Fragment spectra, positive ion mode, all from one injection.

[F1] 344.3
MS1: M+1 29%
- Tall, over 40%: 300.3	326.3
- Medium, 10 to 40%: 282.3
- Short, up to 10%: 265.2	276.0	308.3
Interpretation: Best ion formula, uncertain: C20H42NO3+. tR 38.9 min. CE 35.

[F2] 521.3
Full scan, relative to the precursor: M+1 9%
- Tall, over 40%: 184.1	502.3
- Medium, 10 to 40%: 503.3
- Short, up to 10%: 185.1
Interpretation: A weak lead: LPC 18:2, C26H50NO7P, [M+H]+. The selected precursor is its M+1 isotope peak. (p = 0.55). tR 39.4 min. CE 35.

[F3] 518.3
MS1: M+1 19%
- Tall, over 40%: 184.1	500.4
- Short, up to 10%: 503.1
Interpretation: A weak lead: LPC 18:3, C26H48NO7P, [M+H]+. A better scan would help confirm this. (p = 0.66). tR 37.1 min. CE 35.

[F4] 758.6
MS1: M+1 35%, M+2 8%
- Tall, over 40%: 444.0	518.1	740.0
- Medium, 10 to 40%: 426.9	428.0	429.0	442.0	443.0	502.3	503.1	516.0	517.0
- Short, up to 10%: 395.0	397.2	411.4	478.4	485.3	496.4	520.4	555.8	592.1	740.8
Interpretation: Best ion formula, uncertain: C42H81NO8P+. tR 41.4 min. CE 35.

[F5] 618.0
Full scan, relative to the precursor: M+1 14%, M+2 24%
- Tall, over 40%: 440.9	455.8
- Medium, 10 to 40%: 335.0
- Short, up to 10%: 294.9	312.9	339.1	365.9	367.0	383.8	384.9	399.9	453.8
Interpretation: Likely inorganic or metal-containing ion. (p = 0.65). tR 30.0 min. CE 35.

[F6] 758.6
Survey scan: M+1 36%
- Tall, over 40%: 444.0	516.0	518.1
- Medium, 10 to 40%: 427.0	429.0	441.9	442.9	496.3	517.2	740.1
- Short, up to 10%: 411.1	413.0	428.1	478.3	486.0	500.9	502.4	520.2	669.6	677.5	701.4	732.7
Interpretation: Best ion formula, uncertain: C42H81NO8P+. tR 40.0 min. CE 35.

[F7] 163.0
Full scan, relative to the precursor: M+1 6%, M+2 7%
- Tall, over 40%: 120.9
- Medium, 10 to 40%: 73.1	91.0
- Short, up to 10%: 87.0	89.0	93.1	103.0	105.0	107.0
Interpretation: Likely inorganic or metal-containing ion. A better scan would help confirm this. (p = 0.78). tR 29.8 min. CE 35.

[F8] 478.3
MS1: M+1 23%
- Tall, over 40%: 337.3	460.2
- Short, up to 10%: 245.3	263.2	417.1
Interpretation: Best ion formula, uncertain: C23H45NO7P+. A better scan would help confirm this. tR 39.8 min. CE 35.

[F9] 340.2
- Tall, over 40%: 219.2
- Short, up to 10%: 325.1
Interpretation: Best ion formula, uncertain: C18H30NO3S+. (p = 0.64). tR 29.6 min. CE 35.

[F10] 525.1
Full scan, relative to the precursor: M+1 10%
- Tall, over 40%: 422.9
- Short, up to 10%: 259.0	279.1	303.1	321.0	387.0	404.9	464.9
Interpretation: Likely inorganic or metal-containing ion. (p = 0.65). tR 26.3 min. CE 35.

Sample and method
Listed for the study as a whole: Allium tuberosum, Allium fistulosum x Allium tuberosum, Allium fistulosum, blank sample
MS platform: LTQ-FT (Thermo Fisher Scientific)
Sample: cultivar: Kinumidori; tissue: leaf; organism: Allium tuberosum
Study: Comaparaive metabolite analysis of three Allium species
